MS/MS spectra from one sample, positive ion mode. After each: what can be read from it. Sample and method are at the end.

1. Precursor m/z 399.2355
70.0851|15%
86.1173|14%
112.1092|11%
115.1092|12%
116.0932|30%
158.1160|100%
175.1427|57%
197.1523|41% <C12H21O2+>
311.2310|9%
382.2303|16% <C17H30N6O4+•>
Interpretation: Ion C17H31N6O5+, likely [M+H]+ of C17H30N6O5; structure open. Likely class: Polypeptides. This scan alone may not settle the call. Confidence 0.92. Observed at 6.2 min.
Candidates for C17H30N6O5 [M+H]+, with the chance of each: CC(C)CC(NC(=O)C1CCC(=O)N1)C(=O)NC(CCCN=C(N)N)C(=O)O, p=40%; Pyroglutamylisoleucylarginine, CCC(C)C(NC(=O)C1CCC(=O)N1)C(=O)NC(CCCN=C(N)N)C(=O)O, p=10%; other, p=50%

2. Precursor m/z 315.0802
60.0453|3% <C2H6NO+>
84.0812|3% <C5H10N+>
138.0531|2% <C5H9NNaO2+ (loss of C5H7NO6)>
173.1293|2%
182.0424|13% <C6H9NNaO4+ (loss of C4H7NO4)>
195.0733|2% <C7H12N2NaO3+ (loss of C3H4O5)>
196.9753|4%
239.0617|4%
257.0728|11% <C8H14N2NaO6+ (loss of C2H2O2)>
315.0787|100% <C10H16N2NaO8+ (precursor)>
Interpretation: Likely EDTA, O=C(O)CN(CCN(CC(=O)O)CC(=O)O)CC(=O)O (C10H16N2O8, [M+Na]+). Likely class: Carboxylic acids and derivatives. Confidence 0.82. Observed at 4.5 min.
Candidates for C10H16N2O8 [M+Na]+, with the chance of each: EDTA, O=C(O)CN(CCN(CC(=O)O)CC(=O)O)CC(=O)O, p=82%; C=COON(CCN(CC(=O)O)CC(=O)O)OOC=C, p=3%; CC(=O)ON(CCN(CC(=O)O)CC(=O)O)CC(=O)O, p=3%; other, p=12%

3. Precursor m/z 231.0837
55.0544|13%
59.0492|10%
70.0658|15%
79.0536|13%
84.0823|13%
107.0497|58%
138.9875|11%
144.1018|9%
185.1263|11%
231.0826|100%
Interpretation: Fragments with one fitting formula: 107.0497 C7H7O+, 79.0536 C6H7+, 59.0492 C3H7O+, 55.0544 C4H7+. Observed at 5.4 min.

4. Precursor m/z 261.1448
41.0392|3%
56.0499|2%
69.0702|5% <C5H9+ (loss of C6H12N2O5)>
84.0447|47% <C4H6NO+ (loss of C7H15NO4)>
86.0967|100% <C5H12N+ (loss of C6H9NO5)>
130.0502|15% <C5H8NO3+ (loss of C6H13NO2)>
132.1020|18% <C6H14NO2+ (loss of C5H7NO3)>
170.1177|5% <C9H16NO2+ (loss of C2H5NO3)>
198.1124|14% <C10H16NO3+ (loss of CH5NO2)>
244.1171|4%
Interpretation: [M+H]+ of C11H20N2O5; a weak lead is 2-[[(4S)-4-amino-4-carboxybutanoyl]amino]hexanoic acid, CCCCC(NC(=O)CCC(N)C(=O)O)C(=O)O or something close to it. Likely class: Carboxylic acids and derivatives. Confidence 0.51. Observed at 6.1 min.
Candidates for C11H20N2O5 [M+H]+, with the chance of each: gamma-Glutamylleucine, CC(C)CC(NC(=O)CCC(N)C(=O)O)C(=O)O, p=30%; gamma-Glu-Ile, CCC(C)C(NC(=O)CCC(N)C(=O)O)C(=O)O, p=15%; 2-[[(4S)-4-amino-4-carboxybutanoyl]amino]hexanoic acid, CCCCC(NC(=O)CCC(N)C(=O)O)C(=O)O, p=8%; other, p=47%

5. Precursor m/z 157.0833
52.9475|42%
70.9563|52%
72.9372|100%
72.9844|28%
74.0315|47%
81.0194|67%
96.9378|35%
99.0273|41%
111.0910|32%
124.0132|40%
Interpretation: Fragments with one fitting formula: 111.0910 C6H11N2+. Observed at 5.3 min.

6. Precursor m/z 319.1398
116.0707|12% <C5H10NO2+>
130.0646|14% <C9H8N+ (loss of C6H11N3O4)>
132.0806|16% <C9H10N+ (loss of C6H9N3O4)>
158.0914|15% <C6H12N3O2+ (loss of C9H7NO2)>
159.0908|100% <C10H11N2+ (loss of C5H8N2O4)>
170.0589|50% <C11H8NO+ (loss of C4H11N3O3)>
175.1185|21%
187.0854|7% <C11H11N2O+ (loss of C4H8N2O3)>
285.0864|17%
302.1117|12% <C15H16N3O4+ (loss of NH3)>
Interpretation: [M+H]+ of C15H18N4O4; probably Trp-Asn, NC(=O)CC(NC(=O)C(N)Cc1c[nH]c2ccccc12)C(=O)O or a near isomer. Likely class: Carboxylic acids and derivatives. Confidence 0.75. Observed at 4.5 min.
Candidates for C15H18N4O4 [M+H]+, with the chance of each: Trp-Asn, NC(=O)CC(NC(=O)C(N)Cc1c[nH]c2ccccc12)C(=O)O, p=75%; other, p=25%

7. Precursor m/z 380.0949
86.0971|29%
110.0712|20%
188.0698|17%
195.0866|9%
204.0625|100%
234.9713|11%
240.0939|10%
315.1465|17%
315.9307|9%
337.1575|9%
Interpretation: Precursor loses C6H8O6 to 204.0625. Fragments with one fitting formula: 86.0971 C5H12N+. Commonly read as 86.0971 (leucine or isoleucine immonium), though other structures fit. Observed at 5.5 min.

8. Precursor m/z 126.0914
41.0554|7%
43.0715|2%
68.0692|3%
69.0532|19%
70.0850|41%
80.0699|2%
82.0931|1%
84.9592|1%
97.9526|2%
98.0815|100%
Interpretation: Best ion formula, uncertain: C7H12NO+. Much of the strong signal is not assigned to this ion. Observed at 6.2 min.

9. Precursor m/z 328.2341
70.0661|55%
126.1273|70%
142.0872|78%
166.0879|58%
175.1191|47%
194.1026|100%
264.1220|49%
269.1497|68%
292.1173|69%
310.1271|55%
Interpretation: Fragments with one fitting formula: 126.1273 C8H16N+. Observed at 5.3 min.

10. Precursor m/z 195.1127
70.0653|100% <C4H8N+ (loss of C6H7NO2)>
98.0599|49% <C5H8NO+ (loss of C5H7NO)>
195.1121|43% <C10H15N2O2+ (precursor)>
Interpretation: [M+H]+ of C10H14N2O2; a weak lead is O=C1C2CCCN2C(=O)C2CCCN12 or something close to it. Confidence 0.68. Observed at 6.4 min.
Candidates for C10H14N2O2 [M+H]+, with the chance of each: O=C1C2CCCN2C(=O)C2CCCN12, p=68%; other, p=32%

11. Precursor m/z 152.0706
43.0187|16% <C2H3O+ (loss of C6H7NO)>
65.0390|12% <C5H5+ (loss of C3H5NO2)>
82.0659|4%
92.0499|12% <C6H6N+ (loss of C2H4O2)>
93.0339|23% <C6H5O+ (loss of C2H5NO)>
110.0607|100% <C6H8NO+ (loss of C2H2O)>
134.0603|1%
152.0706|8% <C8H10NO2+ (precursor)>
Interpretation: [M+H]+ of C8H9NO2; probably Acetaminophen, CC(=O)Nc1ccc(O)cc1 or a near isomer. Confidence 0.75. Observed at 5.0 min.
Candidates for C8H9NO2 [M+H]+, with the chance of each: Acetaminophen, CC(=O)Nc1ccc(O)cc1, p=46%; other, p=54%

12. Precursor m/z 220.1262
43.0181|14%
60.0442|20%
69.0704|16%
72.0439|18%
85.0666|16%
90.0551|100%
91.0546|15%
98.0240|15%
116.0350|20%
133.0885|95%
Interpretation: No confident match or formula. Observed at 5.4 min.

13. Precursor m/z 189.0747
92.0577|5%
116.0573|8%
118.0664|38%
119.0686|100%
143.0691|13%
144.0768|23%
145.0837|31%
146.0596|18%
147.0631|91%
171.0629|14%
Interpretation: Reads as siloxane background ion. Confidence 0.95. Observed at 5.6 min.

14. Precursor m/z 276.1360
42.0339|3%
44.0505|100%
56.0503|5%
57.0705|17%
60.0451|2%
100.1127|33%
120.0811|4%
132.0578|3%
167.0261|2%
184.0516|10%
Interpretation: Fragments with one fitting formula: 100.1127 C6H14N+, 57.0705 C4H9+, 56.0503 C3H6N+. Observed at 6.3 min.

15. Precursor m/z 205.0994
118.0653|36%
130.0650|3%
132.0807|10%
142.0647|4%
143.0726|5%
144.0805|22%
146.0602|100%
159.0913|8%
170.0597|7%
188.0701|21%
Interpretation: Unknown. Observed at 5.5 min.

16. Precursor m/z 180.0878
46.0660|23%
55.0299|4% <C2H3N2+ (loss of C5H7N3O)>
71.0608|8% <C3H7N2+ (loss of C4H3N3O)>
82.0411|3%
110.0354|44% <C4H4N3O+ (loss of C3H6N2)>
135.0305|27% <C5H3N4O+ (loss of C2H7N)>
137.0821|11% <C6H9N4+ (loss of HNCO)>
162.0771|9% <C7H8N5+ (loss of H2O)>
163.0617|4% <C7H7N4O+ (loss of NH3)>
180.0880|100% <C7H10N5O+ (precursor)>
Interpretation: Tentatively CN(C)c1nc2nc[nH]c2c(=O)[nH]1 (C7H9N5O, [M+H]+). Likely class: Imidazopyrimidines. Confidence 0.62. Observed at 6.0 min.
Candidates for C7H9N5O [M+H]+, with the chance of each: CN(C)c1nc2nc[nH]c2c(=O)[nH]1, p=62%; other, p=38%

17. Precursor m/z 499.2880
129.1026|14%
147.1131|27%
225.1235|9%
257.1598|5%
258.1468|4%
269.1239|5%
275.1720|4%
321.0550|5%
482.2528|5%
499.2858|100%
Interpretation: Fragments with one fitting formula: 129.1026 C6H13N2O+. Observed at 6.4 min.

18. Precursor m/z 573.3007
86.0970|16% <C5H12N+>
147.0764|62% <C5H11N2O3+>
186.0873|18% <C7H12N3O3+>
260.1591|35% <C11H22N3O4+>
317.1811|30%
359.2392|15% <C15H31N6O4+>
388.2177|75% <C16H30N5O6+ (loss of C7H11N3O3)>
399.2350|34%
410.2024|39% <C18H28N5O6+ (loss of C5H13N3O3)>
427.2285|100% <C18H31N6O6+ (loss of C5H10N2O3)>
Interpretation: [M+H]+ of C23H40N8O9; a weak lead is CCC(C)C(NC(=O)CNC(=O)C(N)CCC(N)=O)C(=O)NC(C)C(=O)NCC(=O)NC(CCC(N)=O)C(=O)O or something close to it. Likely class: Polypeptides. Confidence 0.51. Observed at 5.9 min.

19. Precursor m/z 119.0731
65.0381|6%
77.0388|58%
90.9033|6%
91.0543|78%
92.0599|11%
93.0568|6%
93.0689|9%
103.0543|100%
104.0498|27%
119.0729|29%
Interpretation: Fragments with one fitting formula: 104.0498 C7H6N+, 103.0543 C8H7+, 91.0543 C7H7+, 77.0388 C6H5+, 65.0381 C5H5+. Commonly read as 91.0543 (benzyl or tropylium), though other structures fit. Observed at 4.2 min.

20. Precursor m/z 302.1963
57.0705|2%
62.0608|13% <C2H8NO+>
81.0706|7% <C6H9+>
102.0917|100% <C5H12NO+>
123.1172|29% <C9H15+ (loss of C6H13NO5)>
128.1072|5% <C7H14NO+ (loss of C8H14O4)>
130.0660|2%
144.0800|2%
171.0333|2%
302.1950|28% <C15H28NO5+ (precursor)>
Interpretation: Tentatively CC1(C)CC(OC(=O)CCC(=O)O)CC(C)(C)N1CCO (C15H27NO5, [M+H]+). Confidence 0.63. Observed at 5.8 min.
Candidates for C15H27NO5 [M+H]+, with the chance of each: CC1(C)CC(OC(=O)CCC(=O)O)CC(C)(C)N1CCO, p=63%; CC1(C)CC(O)CC(C)(C)N1CCOC(=O)CCC(=O)O, p=5%; CCON1C(C)(C)CC(OC(=O)CCC(=O)O)CC1(C)C, p=4%; CC(O)N1C(C)(C)CC(OC(=O)CCC(=O)O)CC1(C)C, p=3%; other, p=25%

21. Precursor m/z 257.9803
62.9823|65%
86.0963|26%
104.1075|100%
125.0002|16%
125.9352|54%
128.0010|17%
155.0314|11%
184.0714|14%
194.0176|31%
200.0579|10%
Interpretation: No confident match or formula. Observed at 5.1 min.

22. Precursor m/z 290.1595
60.0816|26% <C3H10N+>
85.0290|100% <C4H5O2+>
101.0606|22% <C5H9O2+ (loss of C8H15NO4)>
103.0395|8% <C4H7O3+ (loss of C9H17NO3)>
129.0555|40%
144.1030|8%
160.0744|4% <C10H10NO+ (loss of C3H14O5)>
213.0760|27% <C10H13O5+ (loss of C3H11NO)>
231.0843|4%
290.1595|37% <C13H24NO6+ (precursor)>
Interpretation: Probably CAR 6:1;O2, C13H23NO6, as [M+H]+. Confidence 0.71. Observed at 4.8 min.

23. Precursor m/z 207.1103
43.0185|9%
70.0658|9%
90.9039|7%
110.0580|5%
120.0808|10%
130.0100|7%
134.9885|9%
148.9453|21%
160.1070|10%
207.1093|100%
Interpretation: Fragments with one fitting formula: 70.0658 C4H8N+, 43.0185 C2H3O+. Commonly read as 70.0658 (proline immonium), though other structures fit. Observed at 6.3 min.

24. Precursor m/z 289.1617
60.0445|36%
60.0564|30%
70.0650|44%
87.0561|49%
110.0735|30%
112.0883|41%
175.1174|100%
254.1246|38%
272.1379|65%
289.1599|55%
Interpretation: Precursor loses H2O + NH3 to 254.1246. Fragments with one fitting formula: 87.0561 C3H7N2O+, 70.0650 C4H8N+, 60.0445 C2H6NO+. Commonly read as 70.0650 (proline immonium), though other structures fit. Observed at 5.3 min.

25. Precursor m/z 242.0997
43.0176|22% <C2H3O+ (loss of C7H14NNaO4)>
67.0541|11% <C5H7+ (loss of C4H10NNaO5)>
70.0643|11% <C4H8N+ (loss of C5H9NaO5)>
84.0444|20% <C4H6NO+ (loss of C5H11NaO4)>
84.0811|10% <C5H10N+ (loss of C4H7NaO5)>
86.0236|12% <C3H4NO2+ (loss of C6H13NaO3)>
86.0975|20%
112.0373|38% <C3H7NNaO2+ (loss of C6H10O3)>
224.0854|29%
242.0998|100% <C9H17NNaO5+ (precursor)>
Interpretation: Likely pantothenic acid, CC(C)(CO)C(O)C(=O)NCCC(=O)O (C9H17NO5, [M+Na]+). Another ion of the same compound would help confirm this. Confidence 0.81. Observed at 5.1 min.

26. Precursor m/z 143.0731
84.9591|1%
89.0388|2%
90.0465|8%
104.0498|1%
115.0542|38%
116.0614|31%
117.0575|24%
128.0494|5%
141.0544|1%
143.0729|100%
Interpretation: Precursor loses HCN to 116.0614. Fragments with one fitting formula: 128.0494 C9H6N+, 115.0542 C9H7+, 89.0388 C7H5+. Observed at 5.7 min.

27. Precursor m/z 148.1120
56.0501|33% <C3H6N+ (loss of C7H8)>
59.9310|8%
70.0646|13% <C4H8N+ (loss of C6H6)>
91.0549|16% <C7H7+ (loss of C3H7N)>
105.0685|9%
115.0545|43%
117.0699|40% <C9H9+ (loss of CH5N)>
120.0797|8% <C8H10N+ (loss of C2H4)>
133.0883|58%
148.1120|100% <C10H14N+ (precursor)>
Interpretation: Ion formula C10H14N+; adduct and structure open. Confidence 1.00. Observed at 6.1 min.
Candidates, with the chance of each: Ephedrine, CNC(C)C(O)c1ccccc1 as [M+H-H2O]+, p=30%; N-methyl-1-phenylprop-1-en-2-amine, CNC(C)=Cc1ccccc1 as [M+H]+, p=11%; N-methyl-1-phenylcyclopropan-1-amine, CNC1(c2ccccc2)CC1 as [M+H]+, p=10%; other, p=49%

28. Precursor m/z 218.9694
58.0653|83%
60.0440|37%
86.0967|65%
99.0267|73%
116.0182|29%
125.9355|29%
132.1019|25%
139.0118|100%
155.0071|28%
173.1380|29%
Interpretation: Precursor loses SO3 to 139.0118. Observed at 4.5 min.

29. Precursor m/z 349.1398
130.0653|25% <C9H8N+>
144.0808|31% <C10H10N+>
146.0602|25% <C9H8NO+>
156.0808|38% <C11H10N+ (loss of C6H11NO6)>
188.0704|100% <C11H10NO2+ (loss of C6H11NO4)>
202.0851|23% <C12H12NO2+ (loss of C5H9NO4)>
229.0969|57% <C13H13N2O2+ (loss of C4H8O4)>
258.1118|27% <C15H16NO3+ (loss of C2H5NO3)>
276.1224|24% <C15H18NO4+ (loss of C2H3NO2)>
332.1125|62% <C17H18NO6+ (loss of NH3)>
Interpretation: Ion C17H21N2O6+, likely [M+H]+ of C17H20N2O6; structure open. Confidence 0.84. Observed at 5.9 min.

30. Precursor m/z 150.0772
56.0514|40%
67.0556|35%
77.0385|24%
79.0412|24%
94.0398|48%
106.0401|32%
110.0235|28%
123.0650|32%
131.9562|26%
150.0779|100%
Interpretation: Ion C6H8N5+, likely [M+H]+ of C6H7N5; structure open. Observed at 5.2 min.

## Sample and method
Species: Homo sapiens
Mass spectrometer: 6545 Q-TOF LC/MS
Study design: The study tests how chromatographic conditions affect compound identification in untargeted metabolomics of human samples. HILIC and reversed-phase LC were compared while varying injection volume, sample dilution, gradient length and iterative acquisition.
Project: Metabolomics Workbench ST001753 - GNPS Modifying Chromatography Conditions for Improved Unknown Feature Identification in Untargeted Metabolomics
Keywords: GNPS
